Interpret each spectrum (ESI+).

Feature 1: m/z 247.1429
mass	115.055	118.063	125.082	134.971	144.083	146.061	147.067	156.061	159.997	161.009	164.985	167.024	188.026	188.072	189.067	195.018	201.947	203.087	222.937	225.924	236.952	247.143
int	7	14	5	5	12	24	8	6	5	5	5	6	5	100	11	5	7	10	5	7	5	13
Tentative composition C14H19N2O2+. It comes off at 79 s.
Annotated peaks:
  115.055: C9H7+
  146.061: C9H8NO+
  188.072: C11H10NO2+ (loss of C3H9N)
  189.067: C10H9N2O2+ (loss of C4H10)
  247.143: precursor

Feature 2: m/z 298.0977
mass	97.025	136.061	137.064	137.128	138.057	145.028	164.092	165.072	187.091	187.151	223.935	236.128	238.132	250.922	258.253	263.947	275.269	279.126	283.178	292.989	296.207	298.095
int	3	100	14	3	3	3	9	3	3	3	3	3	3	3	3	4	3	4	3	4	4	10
[M+H]+ of C11H15N5O3S; best candidate, uncertain: 5'-methylthioadenosine, CSCC1OC(n2cnc3c(N)ncnc32)C(O)C1O. This scan alone may not settle the call. It comes off at 65 s.
Chance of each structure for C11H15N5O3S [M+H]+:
  5'-methylthioadenosine, CSCC1OC(n2cnc3c(N)ncnc32)C(O)C1O: 0.52
  CSC1C(O)C(CO)OC1n1cnc2c(N)ncnc21: 0.09
  CC1(n2cnc3c(N)ncnc32)OC(CO)C(O)C1S: 0.04
  none of these: 0.35
Annotated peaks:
  136.061: C5H6N5+
  164.092: C7H10N5+
  298.095: precursor

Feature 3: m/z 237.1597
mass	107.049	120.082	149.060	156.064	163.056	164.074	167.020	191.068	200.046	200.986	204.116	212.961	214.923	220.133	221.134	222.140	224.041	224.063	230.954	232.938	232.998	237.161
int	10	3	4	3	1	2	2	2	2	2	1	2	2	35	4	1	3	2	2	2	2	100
The ion is C13H21N2O2+. This scan alone may not settle the call. It comes off at 40 s.
Annotated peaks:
  107.049: C7H7O+
  149.060: C9H9O2+ (loss of C4H12N2)
  220.133: C13H18NO2+ (loss of NH3)
  237.161: precursor

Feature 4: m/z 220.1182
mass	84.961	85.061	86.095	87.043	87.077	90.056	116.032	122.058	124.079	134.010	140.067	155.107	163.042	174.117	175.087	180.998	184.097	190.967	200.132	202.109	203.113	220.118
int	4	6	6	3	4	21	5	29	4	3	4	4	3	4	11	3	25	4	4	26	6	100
The ion is C9H18NO5+. This scan alone may not settle the call. It comes off at 35 s.

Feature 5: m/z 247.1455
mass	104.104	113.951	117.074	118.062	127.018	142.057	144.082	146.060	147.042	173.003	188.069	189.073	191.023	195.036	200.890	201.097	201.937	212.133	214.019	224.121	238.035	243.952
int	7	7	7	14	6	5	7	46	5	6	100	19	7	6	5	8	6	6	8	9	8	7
Tentative composition C14H19N2O2+. This scan alone may not settle the call. It comes off at 78 s.

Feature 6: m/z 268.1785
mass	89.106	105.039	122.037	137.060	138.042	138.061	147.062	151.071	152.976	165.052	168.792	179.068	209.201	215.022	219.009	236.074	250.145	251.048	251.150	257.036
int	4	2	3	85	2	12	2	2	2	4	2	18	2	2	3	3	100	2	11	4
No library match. No confident formula. It comes off at 66 s.

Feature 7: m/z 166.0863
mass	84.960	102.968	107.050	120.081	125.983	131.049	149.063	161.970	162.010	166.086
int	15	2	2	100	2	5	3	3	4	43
Likely Phenylalanine, NC(Cc1ccccc1)C(=O)O (C9H11NO2, [M+H]+). Likely class: Carboxylic acids and derivatives. This scan alone may not settle the call. It comes off at 34 s.
Chance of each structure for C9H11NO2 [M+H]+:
  Phenylalanine, NC(Cc1ccccc1)C(=O)O: 0.89
  none of these: 0.11
Annotated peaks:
  120.081: C8H10N+ phenylalanine immonium
  131.049: C9H7O+ (loss of H2O + NH3)
  166.086: precursor

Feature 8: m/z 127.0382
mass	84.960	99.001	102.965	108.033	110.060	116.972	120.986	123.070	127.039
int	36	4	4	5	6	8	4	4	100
Tentative composition C6H7O3+. This scan alone may not settle the call. It comes off at 35 s.

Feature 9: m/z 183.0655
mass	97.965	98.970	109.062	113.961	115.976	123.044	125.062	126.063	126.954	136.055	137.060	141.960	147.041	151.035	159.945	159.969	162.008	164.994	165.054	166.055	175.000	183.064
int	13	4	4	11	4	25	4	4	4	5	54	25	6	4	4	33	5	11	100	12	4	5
C9H11O4+; most likely C9H10O4 as [M+H]+. No structure assigned. This scan alone may not settle the call. It comes off at 69 s.
Chance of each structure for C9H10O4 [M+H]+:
  3,5-Dihydroxyphenylpropionoic acid, O=C(O)CCc1cc(O)cc(O)c1: 0.30
  Dihydrocaffeic acid, O=C(O)CCc1ccc(O)c(O)c1: 0.05
  none of these: 0.65
Annotated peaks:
  123.044: C7H7O2+ (loss of C2H4O2)
  137.060: C8H9O2+ (loss of CH2O2)
  165.054: C9H9O3+ (loss of H2O)
  183.064: precursor

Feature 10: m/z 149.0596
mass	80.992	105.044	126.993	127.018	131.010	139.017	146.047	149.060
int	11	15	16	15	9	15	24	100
Tentative composition C9H9O2+. It comes off at 87 s.

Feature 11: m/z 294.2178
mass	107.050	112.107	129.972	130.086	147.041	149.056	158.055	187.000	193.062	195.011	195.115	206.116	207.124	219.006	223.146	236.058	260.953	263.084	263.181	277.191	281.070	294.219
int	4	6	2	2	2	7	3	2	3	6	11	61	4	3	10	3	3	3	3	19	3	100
Tentative composition C16H28N3O2+. This scan alone may not settle the call. It comes off at 32 s.

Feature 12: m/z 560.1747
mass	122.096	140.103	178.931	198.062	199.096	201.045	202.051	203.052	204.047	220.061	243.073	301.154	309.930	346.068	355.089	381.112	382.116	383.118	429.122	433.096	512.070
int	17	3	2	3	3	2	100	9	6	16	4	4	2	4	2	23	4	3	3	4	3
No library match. Ranked ion formulas (unconfirmed): C25H31NNaO12+, score 0.17. It comes off at 52 s.

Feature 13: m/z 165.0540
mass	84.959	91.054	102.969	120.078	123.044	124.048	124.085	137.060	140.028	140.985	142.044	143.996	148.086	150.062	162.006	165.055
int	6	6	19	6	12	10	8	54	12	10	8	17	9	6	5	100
Tentative composition C9H9O3+. It comes off at 67 s.

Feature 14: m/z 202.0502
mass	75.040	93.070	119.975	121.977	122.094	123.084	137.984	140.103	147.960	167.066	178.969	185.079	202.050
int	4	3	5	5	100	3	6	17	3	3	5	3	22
[M+Na]+ of C6H13NO3S; best candidate, uncertain: Cyclamate, O=S(=O)(O)NC1CCCCC1. This scan alone may not settle the call. It comes off at 49 s.
Chance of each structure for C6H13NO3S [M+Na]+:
  Cyclamate, O=S(=O)(O)NC1CCCCC1: 0.57
  none of these: 0.43
Annotated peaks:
  122.094: C6H13NNa+ (loss of SO3)
  202.050: precursor

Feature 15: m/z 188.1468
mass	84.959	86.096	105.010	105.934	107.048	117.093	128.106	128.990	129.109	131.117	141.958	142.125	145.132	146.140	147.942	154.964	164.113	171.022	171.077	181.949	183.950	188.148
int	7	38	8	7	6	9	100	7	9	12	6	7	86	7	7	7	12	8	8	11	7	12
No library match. No confident formula. Low-mass fragments fit 86.096 C5H12N+. Commonly read as 86.096 (leucine or isoleucine immonium), though other structures fit. It comes off at 46 s.

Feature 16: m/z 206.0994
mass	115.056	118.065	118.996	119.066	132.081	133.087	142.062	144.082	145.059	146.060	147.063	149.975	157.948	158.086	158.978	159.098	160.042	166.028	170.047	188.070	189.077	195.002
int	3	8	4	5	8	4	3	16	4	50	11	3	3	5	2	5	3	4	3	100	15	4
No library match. No confident formula. Low-mass fragments fit 132.081 C9H10N+, 118.065 C8H8N+. It comes off at 60 s.

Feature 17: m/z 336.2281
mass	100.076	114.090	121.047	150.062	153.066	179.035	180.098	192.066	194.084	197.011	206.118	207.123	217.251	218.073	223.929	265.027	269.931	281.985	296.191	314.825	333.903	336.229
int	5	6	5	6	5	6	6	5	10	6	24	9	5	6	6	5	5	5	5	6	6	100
The ion is C18H30N3O3+. This scan alone may not settle the call. It comes off at 84 s.

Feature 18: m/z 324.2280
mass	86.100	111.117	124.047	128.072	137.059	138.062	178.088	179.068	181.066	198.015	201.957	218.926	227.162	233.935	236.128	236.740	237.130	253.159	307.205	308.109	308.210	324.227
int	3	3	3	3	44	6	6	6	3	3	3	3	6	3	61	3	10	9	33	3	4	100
C17H30N3O3+; most likely C17H29N3O3 as [M+H]+. No structure assigned. It comes off at 33 s.
Chance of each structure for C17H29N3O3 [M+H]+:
  COc1cc(CCC(=O)NCCCNCCCCN)ccc1O (in silico): 0.07
  COc1ccc(CCC(=O)NCCCNCCCCN)cc1O (in silico): 0.04
  COc1cc(CCC(=O)NCCCCNCCCN)ccc1O (in silico): 0.03
  none of these: 0.86
Annotated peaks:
  111.117: C8H15+
  128.072: C6H10NO2+
  137.059: C8H9O2+
  178.088: C10H12NO2+
  236.128: C13H18NO3+ (loss of C4H12N2)
  324.227: precursor

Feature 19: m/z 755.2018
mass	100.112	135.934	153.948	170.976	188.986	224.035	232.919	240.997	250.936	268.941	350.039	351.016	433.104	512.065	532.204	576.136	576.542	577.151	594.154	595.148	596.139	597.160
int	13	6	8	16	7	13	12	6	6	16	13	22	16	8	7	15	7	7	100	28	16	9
Tentative composition C33H39O20+. It comes off at 53 s.
Annotated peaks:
  240.997: C9H5O8+
  597.160: C30H29O13+

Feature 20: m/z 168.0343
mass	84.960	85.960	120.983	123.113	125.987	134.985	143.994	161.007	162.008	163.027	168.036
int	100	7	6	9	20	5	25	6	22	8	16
Likely inorganic or metal-containing ion. It comes off at 76 s.

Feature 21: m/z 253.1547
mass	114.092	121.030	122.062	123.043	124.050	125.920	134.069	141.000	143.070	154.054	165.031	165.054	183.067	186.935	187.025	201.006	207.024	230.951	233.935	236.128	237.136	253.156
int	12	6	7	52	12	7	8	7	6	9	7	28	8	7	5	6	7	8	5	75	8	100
C13H21N2O3+; most likely C13H20N2O3 as [M+H]+. No structure assigned. It comes off at 33 s.
Chance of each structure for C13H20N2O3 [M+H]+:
  N-(4-aminobutyl)-3-(3,4-dihydroxyphenyl)propanimidic acid, NCCCCNC(=O)CCc1ccc(O)c(O)c1: 0.18
  N-(4-aminobutyl)-3,5-dimethoxybenzamide, COc1cc(OC)cc(C(=O)NCCCCN)c1: 0.04
  NCCCCNC(=O)CCc1cc(O)cc(O)c1 (in silico): 0.04
  none of these: 0.74
Annotated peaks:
  114.092: C6H12NO+
  123.043: C7H7O2+
  143.070: C7H11O3+
  165.054: C9H9O3+ (loss of C4H12N2)
  236.128: C13H18NO3+ (loss of NH3)
  253.156: precursor

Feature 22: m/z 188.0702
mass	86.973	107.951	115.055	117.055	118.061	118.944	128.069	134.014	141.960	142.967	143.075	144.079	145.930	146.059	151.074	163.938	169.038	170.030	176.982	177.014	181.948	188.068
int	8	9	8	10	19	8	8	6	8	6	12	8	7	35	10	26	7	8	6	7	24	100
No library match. No confident formula. Precursor loses C2H2O to 146.059. Low-mass fragments fit 117.055 C5H9O3+, 115.055 C9H7+. It comes off at 58 s.

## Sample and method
Sample origin: Homo sapiens
Instrument: impact
Material: feces
Time: day 24
Clinical group: healthy
Method: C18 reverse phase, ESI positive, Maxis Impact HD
Extract: ethanol-water (9:1)
Title: Malawi Legume Study
Accession: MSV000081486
